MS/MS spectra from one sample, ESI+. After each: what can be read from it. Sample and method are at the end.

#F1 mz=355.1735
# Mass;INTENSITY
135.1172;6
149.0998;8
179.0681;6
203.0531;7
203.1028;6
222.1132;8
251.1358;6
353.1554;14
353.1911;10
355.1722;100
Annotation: Low-mass fragments fit 135.1172 C10H15+. RT = 197 s

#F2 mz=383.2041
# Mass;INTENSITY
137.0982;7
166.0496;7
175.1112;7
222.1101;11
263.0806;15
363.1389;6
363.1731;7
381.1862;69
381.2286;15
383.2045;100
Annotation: Unassigned. RT = 201 s

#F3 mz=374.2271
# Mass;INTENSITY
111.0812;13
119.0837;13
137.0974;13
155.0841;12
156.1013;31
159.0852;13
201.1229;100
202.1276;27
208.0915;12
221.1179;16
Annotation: Best ion formula, uncertain: C17H32N3O6+. This scan alone may not settle the call. RT = 203 s.
Peaks:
- 111.0812 C7H11O+
- 156.1013 C8H14NO2+
- 201.1229 C9H17N2O3+
- 208.0915 C6H14N3O5+

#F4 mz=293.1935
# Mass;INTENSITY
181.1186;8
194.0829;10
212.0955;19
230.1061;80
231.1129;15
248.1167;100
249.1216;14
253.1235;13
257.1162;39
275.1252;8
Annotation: Unknown. RT = 210 s

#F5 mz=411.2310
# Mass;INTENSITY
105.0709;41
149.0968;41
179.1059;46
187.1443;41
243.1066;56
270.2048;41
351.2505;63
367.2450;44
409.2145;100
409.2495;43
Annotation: Low-mass fragments fit 149.0968 C10H13O+. RT = 213 s

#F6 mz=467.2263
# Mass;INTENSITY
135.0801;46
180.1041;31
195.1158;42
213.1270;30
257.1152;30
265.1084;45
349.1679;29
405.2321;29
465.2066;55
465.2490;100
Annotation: No confident match or formula. RT = 215 s

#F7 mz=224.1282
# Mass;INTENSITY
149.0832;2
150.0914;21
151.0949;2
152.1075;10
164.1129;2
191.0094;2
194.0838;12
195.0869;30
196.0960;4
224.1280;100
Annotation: Best ion formula, uncertain: C12H18NO3+. This scan alone may not settle the call. RT = 218 s

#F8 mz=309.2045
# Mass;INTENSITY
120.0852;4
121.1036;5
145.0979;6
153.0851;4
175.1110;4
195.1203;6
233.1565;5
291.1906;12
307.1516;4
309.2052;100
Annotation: Best ion formula, uncertain: C18H29O4+. This scan alone may not settle the call. RT = 228 s

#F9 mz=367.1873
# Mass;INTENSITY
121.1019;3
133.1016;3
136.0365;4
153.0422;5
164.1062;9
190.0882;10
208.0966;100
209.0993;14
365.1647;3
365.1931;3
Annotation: Likely formula C18H26N2O6 ([M+H]+, ion C18H27N2O6+). This scan alone may not settle the call. RT = 232 s.
Peaks:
- 164.1062 C10H14NO+
- 208.0966 C11H14NO3+

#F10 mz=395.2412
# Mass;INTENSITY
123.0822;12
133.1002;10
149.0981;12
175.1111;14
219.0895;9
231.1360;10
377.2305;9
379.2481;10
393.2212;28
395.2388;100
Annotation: Precursor loses H2O to 377.2305. Low-mass fragments fit 133.1002 C10H13+. RT = 232 s

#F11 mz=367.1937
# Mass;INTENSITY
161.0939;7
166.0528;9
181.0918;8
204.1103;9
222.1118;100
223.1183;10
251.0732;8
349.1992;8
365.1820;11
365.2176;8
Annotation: Unassigned. RT = 236 s

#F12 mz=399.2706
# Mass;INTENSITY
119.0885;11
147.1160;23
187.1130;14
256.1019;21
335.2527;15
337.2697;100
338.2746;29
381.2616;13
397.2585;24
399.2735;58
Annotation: Best ion formula, uncertain: C20H40NaO6+. This scan alone may not settle the call. RT = 243 s.
Peaks:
- 147.1160 C11H15+
- 337.2697 C19H38NaO3+
- 381.2616 C20H38NaO5+
- 399.2735 C20H40NaO6+ (precursor)

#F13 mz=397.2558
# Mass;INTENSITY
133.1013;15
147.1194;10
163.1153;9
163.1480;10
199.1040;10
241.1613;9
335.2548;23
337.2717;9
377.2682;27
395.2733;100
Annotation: Best ion formula, uncertain: C22H37O6+. This scan alone may not settle the call. Some main peaks are unassigned, so the spectrum may be mixed. RT = 244 s

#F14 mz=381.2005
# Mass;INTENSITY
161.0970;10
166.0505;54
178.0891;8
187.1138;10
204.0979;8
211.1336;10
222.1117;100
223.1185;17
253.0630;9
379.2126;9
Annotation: No annotation. RT = 250 s

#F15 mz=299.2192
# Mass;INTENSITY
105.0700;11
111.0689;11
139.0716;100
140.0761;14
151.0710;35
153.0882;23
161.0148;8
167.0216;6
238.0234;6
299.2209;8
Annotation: Likely formula C13H26N6O2 ([M+H]+, ion C13H27N6O2+). This scan alone may not settle the call. RT = 250 s.
Peaks:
- 105.0700 C8H9+
- 299.2209 C13H27N6O2+ (precursor)
Structure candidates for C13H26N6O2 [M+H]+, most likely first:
- 2-N,4-N-bis(butoxymethyl)-1,3,5-triazine-2,4,6-triamine, CCCCOCNc1nc(N)nc(NCOCCCC)n1: 0.34
- 2-N,2-N-bis(butoxymethyl)-1,3,5-triazine-2,4,6-triamine, CCCCOCN(COCCCC)c1nc(N)nc(N)n1: 0.18
- other: 0.48

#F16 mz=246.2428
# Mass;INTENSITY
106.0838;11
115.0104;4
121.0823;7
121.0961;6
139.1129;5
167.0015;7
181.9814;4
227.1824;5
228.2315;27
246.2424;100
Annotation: The ion is C14H32NO2+. RT = 256 s

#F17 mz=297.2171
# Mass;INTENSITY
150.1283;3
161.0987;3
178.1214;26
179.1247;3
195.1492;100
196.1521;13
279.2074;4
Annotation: Likely formula C16H28N2O3 ([M+H]+, ion C16H29N2O3+). This scan alone may not settle the call. RT = 266 s.
Peaks:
- 195.1492 C11H19N2O+

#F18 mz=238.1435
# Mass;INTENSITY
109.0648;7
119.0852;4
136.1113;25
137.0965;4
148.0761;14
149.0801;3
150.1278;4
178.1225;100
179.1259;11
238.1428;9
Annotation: Likely formula C13H19NO3 ([M+H]+, ion C13H20NO3+). RT = 277 s.
Peaks:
- 109.0648 C7H9O+
- 136.1113 C9H14N+
- 148.0761 C9H10NO+
- 178.1225 C11H16NO+
- 238.1428 C13H20NO3+ (precursor)

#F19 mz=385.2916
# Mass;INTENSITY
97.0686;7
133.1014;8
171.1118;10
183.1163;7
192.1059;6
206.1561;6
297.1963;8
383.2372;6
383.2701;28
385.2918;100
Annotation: Low-mass fragments fit 133.1014 C10H13+. RT = 279 s

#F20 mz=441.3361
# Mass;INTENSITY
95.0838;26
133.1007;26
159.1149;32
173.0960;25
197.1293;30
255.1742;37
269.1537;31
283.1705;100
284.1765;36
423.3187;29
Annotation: The ion is C29H45O3+. RT = 283 s

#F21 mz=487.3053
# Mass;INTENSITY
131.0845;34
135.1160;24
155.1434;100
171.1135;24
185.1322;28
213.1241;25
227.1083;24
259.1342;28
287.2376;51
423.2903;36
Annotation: The ion is C29H43O6+. RT = 285 s

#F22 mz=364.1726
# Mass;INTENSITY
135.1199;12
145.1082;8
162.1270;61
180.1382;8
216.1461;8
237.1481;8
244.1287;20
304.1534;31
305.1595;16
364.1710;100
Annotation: Best ion formula, uncertain: C17H27NNaO6+. This scan alone may not settle the call. RT = 287 s.
Peaks:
- 162.1270 C11H16N+
- 180.1382 C11H18NO+
- 237.1481 C14H21O3+
- 304.1534 C17H22NO4+
- 305.1595 C15H24NNaO4+•
- 364.1710 C17H27NNaO6+ (precursor)

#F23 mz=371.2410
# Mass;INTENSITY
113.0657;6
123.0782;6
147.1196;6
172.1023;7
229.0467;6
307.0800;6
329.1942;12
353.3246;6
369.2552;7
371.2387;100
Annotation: Best ion formula, uncertain: C18H36NaO6+. This scan alone may not settle the call. RT = 290 s

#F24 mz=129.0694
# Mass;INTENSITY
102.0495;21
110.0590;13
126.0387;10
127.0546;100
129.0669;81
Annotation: The ion is C10H9+. RT = 291 s

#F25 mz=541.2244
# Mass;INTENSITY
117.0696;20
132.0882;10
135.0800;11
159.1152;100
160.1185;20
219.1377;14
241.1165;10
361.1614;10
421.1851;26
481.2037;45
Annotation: Best ion formula, uncertain: C24H38NaO12+. RT = 300 s.
Peaks:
- 117.0696 C9H9+
- 135.0800 C9H11O+
- 219.1377 C14H19O2+
- 361.1614 C18H26NaO6+
- 481.2037 C22H34NaO10+

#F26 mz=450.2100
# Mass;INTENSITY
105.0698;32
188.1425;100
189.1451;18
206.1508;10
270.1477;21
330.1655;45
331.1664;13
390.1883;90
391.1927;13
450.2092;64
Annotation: Precursor loses C2H4O2 to 390.1883, C6H12O6 to 270.1477. Low-mass fragments fit 105.0698 C8H9+. RT = 302 s

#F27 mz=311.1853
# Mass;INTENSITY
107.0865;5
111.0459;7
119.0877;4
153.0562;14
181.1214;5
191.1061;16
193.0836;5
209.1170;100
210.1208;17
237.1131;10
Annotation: Best ion formula, uncertain: C17H27O5+. This scan alone may not settle the call. RT = 304 s.
Peaks:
- 181.1214 C11H17O2+
- 191.1061 C12H15O2+
- 209.1170 C12H17O3+
- 237.1131 C13H17O4+

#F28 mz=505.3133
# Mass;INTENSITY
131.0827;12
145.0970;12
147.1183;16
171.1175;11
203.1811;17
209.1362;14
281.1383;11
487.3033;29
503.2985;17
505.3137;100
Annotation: Best ion formula, uncertain: C27H46NaO7+. RT = 310 s

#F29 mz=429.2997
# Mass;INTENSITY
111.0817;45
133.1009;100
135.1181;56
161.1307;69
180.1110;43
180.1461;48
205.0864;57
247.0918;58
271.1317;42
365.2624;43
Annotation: Best ion formula, uncertain: C27H41O4+. RT = 311 s

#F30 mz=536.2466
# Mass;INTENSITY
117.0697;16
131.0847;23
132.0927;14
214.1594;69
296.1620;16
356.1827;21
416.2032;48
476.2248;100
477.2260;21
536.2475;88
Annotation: Precursor loses C2H4O2 to 476.2248, C6H12O6 to 356.1827. Low-mass fragments fit 131.0847 C10H11+, 117.0697 C9H9+. RT = 315 s

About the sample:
Species: Atta texana
Mass spectrometer: maXis
Method: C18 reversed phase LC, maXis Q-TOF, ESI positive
Setting: fungus garden layer A
Extract: dichloromethane-methanol (2:1)
Material: fungus garden
Title: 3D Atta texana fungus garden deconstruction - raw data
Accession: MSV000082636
